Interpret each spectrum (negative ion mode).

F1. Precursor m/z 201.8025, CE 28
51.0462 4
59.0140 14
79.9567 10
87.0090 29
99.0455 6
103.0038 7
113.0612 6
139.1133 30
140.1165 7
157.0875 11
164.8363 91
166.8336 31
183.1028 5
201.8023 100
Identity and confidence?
Not annotated. The spectrum may be mixed. Retention time: 11.8 min.

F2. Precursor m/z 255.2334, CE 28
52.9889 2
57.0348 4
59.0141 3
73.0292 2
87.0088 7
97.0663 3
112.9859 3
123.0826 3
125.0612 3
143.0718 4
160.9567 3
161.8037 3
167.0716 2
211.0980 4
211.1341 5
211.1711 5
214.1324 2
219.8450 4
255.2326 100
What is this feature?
Composition C16H31O2-; not identified further. A better scan would help confirm this. The spectrum may be mixed. Retention time: 11.6 min.

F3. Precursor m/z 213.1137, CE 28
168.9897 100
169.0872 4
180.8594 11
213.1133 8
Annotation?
Ion formula probably C11H17O4-. This ion alone may not settle the call. Much of the strong signal is not assigned to this ion. The spectrum may be mixed. Retention time: 11.3 min.

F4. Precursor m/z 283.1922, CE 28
57.0348 5 C3H5O-
59.0141 4 C2H3O2-
63.9578 3
83.0500 6 C5H7O-
90.9669 3
97.0662 3 C6H9O- (C10H18O3 lost)
99.0462 4 C5H7O2- (C11H20O2 lost)
111.0459 4 C6H7O2- (C10H20O2 lost)
125.0613 3 C7H9O2- (C9H18O2 lost)
137.0622 3
216.2174 5
216.2390 5
239.1674 5
239.2018 41 C15H27O2- (CO2 lost)
265.1808 10 C16H25O3- (H2O lost)
283.1921 100 C16H27O4- precursor
Identity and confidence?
Likely formula C16H28O4 ([M-H]-, ion C16H27O4-). The spectrum may be mixed. Retention time: 11.3 min.

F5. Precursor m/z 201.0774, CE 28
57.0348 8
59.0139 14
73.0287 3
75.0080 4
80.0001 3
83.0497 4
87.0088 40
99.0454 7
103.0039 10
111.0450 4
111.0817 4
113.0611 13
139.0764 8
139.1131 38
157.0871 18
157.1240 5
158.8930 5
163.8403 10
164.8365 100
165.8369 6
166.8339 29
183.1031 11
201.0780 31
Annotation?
Ion formula probably C9H13O5-. This spectrum alone may not be enough to confirm it. The spectrum may be mixed. Retention time: 11.3 min.

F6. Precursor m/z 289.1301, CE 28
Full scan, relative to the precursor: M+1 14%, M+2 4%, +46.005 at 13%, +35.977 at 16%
51.8989 15
57.0348 33 C3H5O-
59.0141 41 C2H3O2-
59.9510 14
68.0105 15
73.0287 17 C3H5O2-
81.0947 16
87.0089 75 C3H3O3-
96.0026 14
97.0293 20 C5H5O2- (C8H16O5 lost)
97.0659 50 C6H9O- (C7H12O6 lost)
99.0452 37 C5H7O2- (C8H14O5 lost)
112.9863 21
125.0981 20 C8H13O- (C5H8O6 lost)
171.9962 16
185.0818 43 C9H13O4- (C4H8O3 lost)
265.7482 17
289.1295 100 C13H21O7- precursor
Which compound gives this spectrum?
Ion formula probably C13H21O7-. Retention time: 11.5 min.

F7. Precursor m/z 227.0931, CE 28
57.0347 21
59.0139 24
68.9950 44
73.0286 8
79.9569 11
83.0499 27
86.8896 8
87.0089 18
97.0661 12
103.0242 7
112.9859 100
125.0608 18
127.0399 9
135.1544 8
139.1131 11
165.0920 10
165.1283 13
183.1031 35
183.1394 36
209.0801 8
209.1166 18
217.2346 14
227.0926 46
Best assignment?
Ion formula probably C11H15O5-. The spectrum may be mixed. Retention time: 11.5 min.

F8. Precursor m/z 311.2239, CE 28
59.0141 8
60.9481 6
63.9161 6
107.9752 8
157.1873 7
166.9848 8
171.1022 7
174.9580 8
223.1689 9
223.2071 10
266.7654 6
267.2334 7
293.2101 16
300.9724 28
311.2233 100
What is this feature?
Ion formula probably C18H31O4-. The spectrum may be mixed. Retention time: 11.4 min.

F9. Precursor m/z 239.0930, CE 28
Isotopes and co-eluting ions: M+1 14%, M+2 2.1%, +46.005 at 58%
57.0348 25 C3H5O- (C9H10O4 lost)
59.0142 23 C2H3O2- (C10H12O3 lost)
83.0499 12 C5H7O- (C7H8O4 lost)
85.0296 12 C4H5O2- (C8H10O3 lost)
87.0090 11 C3H3O3- (C9H12O2 lost)
102.9579 14
111.0455 18 C6H7O2- (C6H8O3 lost)
113.0079 12
120.9101 12
128.9868 11
135.0815 23 C9H11O- (C3H4O4 lost)
137.0607 15 C8H9O2- (C4H6O3 lost)
137.0808 12
151.1128 33 C10H15O- (C2O4 lost)
154.0641 16 C8H10O3-•
177.0925 11 C11H13O2- (CH2O3 lost)
184.0436 10
195.1028 33 C11H15O3- (CO2 lost)
195.1385 51
239.0934 100 C12H15O5- precursor
Best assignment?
Likely formula C12H16O5 ([M-H]-, ion C12H15O5-). Retention time: 11.6 min.
Structure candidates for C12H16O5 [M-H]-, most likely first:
- CMPF, CCCc1oc(CCC(=O)O)c(C(=O)O)c1C: 0.28
- 3,4-dimethyl-5-carboxyethyl-2-furanpropanoic acid, Cc1c(CCC(=O)O)oc(CCC(=O)O)c1C: 0.04
- other: 0.68

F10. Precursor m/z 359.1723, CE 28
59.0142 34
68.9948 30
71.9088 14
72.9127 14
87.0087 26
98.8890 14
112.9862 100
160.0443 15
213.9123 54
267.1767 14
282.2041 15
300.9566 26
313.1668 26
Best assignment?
Small ions: 87.0087 C3H3O3-, 59.0142 C2H3O2-. The spectrum may be mixed. Retention time: 11.5 min.

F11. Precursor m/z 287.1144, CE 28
57.0347 21 C3H5O-
59.0140 53 C2H3O2-
71.0130 12 C3H3O2-
85.0291 17 C4H5O2-
87.0086 40 C3H3O3-
89.0241 14 C3H5O3- (C10H14O4 lost)
99.0453 18 C5H7O2- (C8H12O5 lost)
112.9861 18
127.0413 12
165.0931 12 C10H13O2- (C3H6O5 lost)
217.0323 18
223.9857 11
227.0927 18 C11H15O5- (C2H4O2 lost)
287.1130 100 C13H19O7- precursor
Annotation?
Ion formula probably C13H19O7-. The spectrum may be mixed. Retention time: 11.5 min.

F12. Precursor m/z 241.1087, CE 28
57.0347 31 C3H5O- (C9H12O4 lost)
59.0141 23 C2H3O2- (C10H14O3 lost)
73.0288 17 C3H5O2- (C9H12O3 lost)
87.0087 54 C3H3O3- (C9H14O2 lost)
139.0761 18 C8H11O2- (C4H6O3 lost)
153.0919 33 C9H13O2- (C3H4O3 lost)
173.0454 45 C7H9O5- (C5H8 lost)
197.1183 73 C11H17O3- (CO2 lost)
197.1535 75
215.0896 46
223.1337 24
241.1099 100 C12H17O5- precursor
What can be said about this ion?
Ion formula probably C12H17O5-. The spectrum may be mixed. Retention time: 11.8 min.

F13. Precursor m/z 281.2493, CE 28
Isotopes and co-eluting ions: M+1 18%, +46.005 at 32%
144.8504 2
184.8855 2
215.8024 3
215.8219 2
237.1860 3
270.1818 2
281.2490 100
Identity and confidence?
Ion formula probably C18H33O2-. Retention time: 11.3 min.

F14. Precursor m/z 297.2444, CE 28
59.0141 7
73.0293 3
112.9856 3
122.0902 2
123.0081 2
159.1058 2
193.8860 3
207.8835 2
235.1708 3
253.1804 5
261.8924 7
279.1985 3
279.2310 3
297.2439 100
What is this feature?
Composition C18H33O3-; not identified further. The spectrum may be mixed. Retention time: 11.8 min.

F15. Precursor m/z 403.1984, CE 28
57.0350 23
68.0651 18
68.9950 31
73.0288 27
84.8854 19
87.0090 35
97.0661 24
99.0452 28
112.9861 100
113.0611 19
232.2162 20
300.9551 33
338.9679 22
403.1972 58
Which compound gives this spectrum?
Small ions: 113.0611 C6H9O2-, 99.0452 C5H7O2-, 97.0661 C6H9O-, 87.0090 C3H3O3-, 57.0350 C3H5O-. The spectrum may be mixed. Retention time: 11.7 min.

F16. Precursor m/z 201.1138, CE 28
57.0347 9 C3H5O- (C7H12O3 lost)
59.0140 22 C2H3O2- (C8H14O2 lost)
73.0286 5
87.0089 50 C3H3O3- (C7H14O lost)
97.0664 6 C6H9O- (C4H8O3 lost)
99.0452 8 C5H7O2- (C5H10O2 lost)
103.0039 11 C3H3O4- (C7H14 lost)
113.0611 16 C6H9O2- (C4H8O2 lost)
129.0922 4 C7H13O2- (C3H4O2 lost)
139.0415 5
139.0765 8 C8H11O2- (C2H6O2 lost)
139.1133 56 C9H15O- (CH2O3 lost)
143.1072 6 C8H15O2- (C2H2O2 lost)
157.0871 22 C8H13O3- (C2H4O lost)
157.1243 6 C9H17O2- (CO2 lost)
158.8928 5
163.8395 10
164.8362 100
165.8364 7
166.8337 29
183.0670 6
183.1031 14 C10H15O3- (H2O lost)
201.1125 81 C10H17O4- precursor
Identity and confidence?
Composition C10H17O4-; not identified further. The spectrum may be mixed. Retention time: 11.5 min.

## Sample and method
Organism or sample type: Mus musculus
Instrument: Thermo Q Exactive HF hybrid Orbitrap
Preparation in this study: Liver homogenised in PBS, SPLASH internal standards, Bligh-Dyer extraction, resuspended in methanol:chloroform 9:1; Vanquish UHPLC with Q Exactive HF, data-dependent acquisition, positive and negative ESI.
Sample: material: liver; medium: standard chow diet
Study: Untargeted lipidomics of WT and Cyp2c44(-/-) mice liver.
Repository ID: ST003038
